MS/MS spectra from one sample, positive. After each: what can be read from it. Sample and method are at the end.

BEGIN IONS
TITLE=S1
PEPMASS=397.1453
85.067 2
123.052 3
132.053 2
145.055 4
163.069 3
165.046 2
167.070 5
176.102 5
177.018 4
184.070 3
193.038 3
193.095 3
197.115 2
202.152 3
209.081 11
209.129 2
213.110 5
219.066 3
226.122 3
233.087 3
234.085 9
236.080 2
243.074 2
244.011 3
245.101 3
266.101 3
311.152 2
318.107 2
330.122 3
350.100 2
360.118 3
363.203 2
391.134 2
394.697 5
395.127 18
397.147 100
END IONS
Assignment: Tentative composition C17H26NaO9+. A better scan would help confirm this. Retention 1.9 min.

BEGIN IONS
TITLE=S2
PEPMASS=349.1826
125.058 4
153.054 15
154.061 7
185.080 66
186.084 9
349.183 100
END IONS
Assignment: [M+Na]+ of C14H30O8; best candidate, uncertain: heptaethylene glycol, OCCOCCOCCOCCOCCOCCOCCO. Another ion of the same compound would help confirm this. Confidence 0.51. Retention 2.0 min.
Fragment ions: 185.080 = C9H13O4+; 154.061 = C8H10O3+•; 153.054 = C8H9O3+; 125.058 = C5H10NaO2+

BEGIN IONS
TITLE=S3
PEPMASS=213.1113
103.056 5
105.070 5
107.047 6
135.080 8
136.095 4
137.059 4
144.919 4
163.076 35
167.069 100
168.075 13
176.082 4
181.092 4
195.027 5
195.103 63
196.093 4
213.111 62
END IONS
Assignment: [M+H]+ of C11H16O4; best candidate, uncertain: 4-(3-hydroxypropyl)-2,6-dimethoxyphenol, COc1cc(CCCO)cc(OC)c1O. Retention 2.0 min.

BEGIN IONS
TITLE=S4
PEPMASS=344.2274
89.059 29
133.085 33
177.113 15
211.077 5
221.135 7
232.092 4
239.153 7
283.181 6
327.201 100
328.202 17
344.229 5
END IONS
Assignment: [M+NH4]+ of C14H30O8; best candidate, uncertain: heptaethylene glycol, OCCOCCOCCOCCOCCOCCOCCO. A better scan would help confirm this. Confidence 0.57. Retention 2.1 min.
Fragment ions: 344.229 = C14H34NO8+ precursor; 327.201 = C14H31O8+ (NH3 lost); 133.085 = C6H13O3+; 89.059 = C4H9O2+
Ranked candidates for C14H30O8 [M+NH4]+: heptaethylene glycol, OCCOCCOCCOCCOCCOCCOCCO: 57%; something else: 43%

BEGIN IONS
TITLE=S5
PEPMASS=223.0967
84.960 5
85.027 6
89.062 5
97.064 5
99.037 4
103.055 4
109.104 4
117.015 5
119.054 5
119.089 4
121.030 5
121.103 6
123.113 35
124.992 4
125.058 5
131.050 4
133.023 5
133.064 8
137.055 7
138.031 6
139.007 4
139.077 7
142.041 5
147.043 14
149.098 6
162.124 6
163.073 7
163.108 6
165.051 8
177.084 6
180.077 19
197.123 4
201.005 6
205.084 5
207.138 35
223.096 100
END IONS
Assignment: Ion formula C12H15O4+; adduct and structure open. Retention 2.1 min.

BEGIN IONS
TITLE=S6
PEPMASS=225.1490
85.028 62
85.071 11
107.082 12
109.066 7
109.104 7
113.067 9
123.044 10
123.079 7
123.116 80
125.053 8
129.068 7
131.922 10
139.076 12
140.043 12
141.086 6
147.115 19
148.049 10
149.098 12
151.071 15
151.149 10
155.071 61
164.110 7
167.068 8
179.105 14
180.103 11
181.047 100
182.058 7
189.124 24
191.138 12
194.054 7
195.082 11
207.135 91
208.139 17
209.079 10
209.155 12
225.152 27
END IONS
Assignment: Ion formula C13H21O3+; adduct and structure open. A better scan would help confirm this. Retention 2.1 min.

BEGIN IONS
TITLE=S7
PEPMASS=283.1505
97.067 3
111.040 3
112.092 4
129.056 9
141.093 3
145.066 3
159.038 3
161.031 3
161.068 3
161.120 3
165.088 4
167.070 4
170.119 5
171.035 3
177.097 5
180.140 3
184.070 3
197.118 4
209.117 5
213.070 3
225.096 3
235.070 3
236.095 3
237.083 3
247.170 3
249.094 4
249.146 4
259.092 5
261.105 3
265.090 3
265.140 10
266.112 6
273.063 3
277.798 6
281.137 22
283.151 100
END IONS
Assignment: Tentative composition C13H24NaO5+. A better scan would help confirm this. Retention 2.1 min.

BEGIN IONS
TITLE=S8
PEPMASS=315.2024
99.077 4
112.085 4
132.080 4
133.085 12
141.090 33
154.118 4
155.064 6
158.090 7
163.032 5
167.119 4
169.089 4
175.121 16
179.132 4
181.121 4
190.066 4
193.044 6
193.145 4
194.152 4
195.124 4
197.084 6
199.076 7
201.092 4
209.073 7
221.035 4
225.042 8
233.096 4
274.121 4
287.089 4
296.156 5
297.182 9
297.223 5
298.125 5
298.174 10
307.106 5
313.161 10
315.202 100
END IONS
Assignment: Tentative composition C14H27N4O4+. A better scan would help confirm this. Retention 2.1 min.

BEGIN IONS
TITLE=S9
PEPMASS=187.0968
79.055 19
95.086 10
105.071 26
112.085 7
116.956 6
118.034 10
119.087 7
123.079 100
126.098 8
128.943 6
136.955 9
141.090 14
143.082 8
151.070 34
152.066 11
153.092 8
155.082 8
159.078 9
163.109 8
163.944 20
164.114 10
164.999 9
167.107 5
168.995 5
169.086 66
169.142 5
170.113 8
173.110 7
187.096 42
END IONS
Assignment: Likely formula C9H14O4 ([M+H]+, ion C9H15O4+). Confidence 0.80. Retention 2.1 min.
Fragment ions: 187.096 = C9H15O4+ precursor; 169.086 = C9H13O3+ (H2O lost); 141.090 = C8H13O2+ (CH2O2 lost); 123.079 = C8H11O+ (CH2O2 + H2O lost); 105.071 = C8H9+ (CH6O4 lost)
Ranked candidates for C9H14O4 [M+H]+: 8,9-dihydroxy-9-methyl-2-oxaspiro[4.4]nonan-1-one, CC1(O)C(O)CCC12CCOC2=O: 7%; dihydroaspyrone, CC(O)CC1=CC(O)C(C)OC1=O: 3%; something else: 90%

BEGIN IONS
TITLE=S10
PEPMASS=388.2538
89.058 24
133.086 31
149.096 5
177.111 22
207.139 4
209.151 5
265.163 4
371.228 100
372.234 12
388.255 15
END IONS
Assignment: [M+NH4]+ of C16H34O9, probably Octaethylene glycol, OCCOCCOCCOCCOCCOCCOCCOCCO. A better scan would help confirm this. Confidence 0.78. Retention 2.2 min.
Fragment ions: 388.255 = C16H38NO9+ precursor; 371.228 = C16H35O9+ (NH3 lost); 207.139 = C13H19O2+; 177.111 = C8H17O4+; 149.096 = C10H13O+; 133.086 = C6H13O3+
Ranked candidates for C16H34O9 [M+NH4]+: Octaethylene glycol, OCCOCCOCCOCCOCCOCCOCCOCCO: 78%; something else: 22%

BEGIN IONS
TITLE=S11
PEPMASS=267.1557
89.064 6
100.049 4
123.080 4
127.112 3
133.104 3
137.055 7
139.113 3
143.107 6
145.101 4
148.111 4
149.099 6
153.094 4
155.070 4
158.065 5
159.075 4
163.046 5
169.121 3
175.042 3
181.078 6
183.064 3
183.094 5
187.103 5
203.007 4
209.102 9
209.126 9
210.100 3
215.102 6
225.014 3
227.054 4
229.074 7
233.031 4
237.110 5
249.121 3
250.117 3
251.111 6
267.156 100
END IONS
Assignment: Tentative composition C13H24NaO4+. A better scan would help confirm this. Retention 2.2 min.

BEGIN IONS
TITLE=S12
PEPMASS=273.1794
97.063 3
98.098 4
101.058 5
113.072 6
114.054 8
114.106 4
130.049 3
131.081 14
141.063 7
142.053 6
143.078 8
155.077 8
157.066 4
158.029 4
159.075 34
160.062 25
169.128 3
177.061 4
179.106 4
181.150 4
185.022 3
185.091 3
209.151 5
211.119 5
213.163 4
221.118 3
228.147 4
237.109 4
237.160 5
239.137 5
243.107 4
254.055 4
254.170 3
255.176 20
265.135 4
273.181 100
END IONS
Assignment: Tentative composition C13H25N2O4+. A better scan would help confirm this. Retention 2.3 min.

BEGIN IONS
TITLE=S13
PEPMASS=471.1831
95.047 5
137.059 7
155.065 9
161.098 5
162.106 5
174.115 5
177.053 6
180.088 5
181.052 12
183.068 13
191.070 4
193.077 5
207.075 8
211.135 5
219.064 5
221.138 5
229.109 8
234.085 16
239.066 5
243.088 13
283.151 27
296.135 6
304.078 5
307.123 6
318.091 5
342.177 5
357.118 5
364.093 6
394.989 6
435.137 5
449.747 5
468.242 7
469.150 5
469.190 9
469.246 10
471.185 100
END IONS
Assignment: Tentative composition C20H32NaO11+. Another ion of the same compound would help confirm this. Retention 2.3 min.

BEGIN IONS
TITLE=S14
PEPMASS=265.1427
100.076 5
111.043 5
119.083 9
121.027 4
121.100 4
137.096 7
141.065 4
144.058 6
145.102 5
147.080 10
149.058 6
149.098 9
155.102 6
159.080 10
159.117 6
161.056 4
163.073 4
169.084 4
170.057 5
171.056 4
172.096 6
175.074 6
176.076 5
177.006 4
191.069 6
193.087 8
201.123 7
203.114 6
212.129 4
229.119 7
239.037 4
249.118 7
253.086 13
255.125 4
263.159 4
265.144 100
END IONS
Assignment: Tentative composition C15H21O4+. Retention 2.3 min.

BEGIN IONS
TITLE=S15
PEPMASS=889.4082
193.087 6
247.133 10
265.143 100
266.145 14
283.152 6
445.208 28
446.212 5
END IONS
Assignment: Tentative composition C42H65O20+. Confidence 0.68. Retention 2.3 min.
Fragment ions: 445.208 = C21H33O10+; 265.143 = C15H21O4+; 247.133 = C15H19O3+

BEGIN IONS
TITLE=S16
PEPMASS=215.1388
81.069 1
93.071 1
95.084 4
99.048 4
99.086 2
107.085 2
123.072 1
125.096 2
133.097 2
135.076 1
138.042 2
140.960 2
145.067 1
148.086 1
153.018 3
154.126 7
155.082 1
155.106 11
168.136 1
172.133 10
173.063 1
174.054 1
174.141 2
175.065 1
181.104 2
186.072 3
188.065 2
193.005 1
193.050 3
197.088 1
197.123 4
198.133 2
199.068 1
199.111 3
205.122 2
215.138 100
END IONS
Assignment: Likely formula C10H18N2O3 ([M+H]+, ion C10H19N2O3+). Retention 2.3 min.
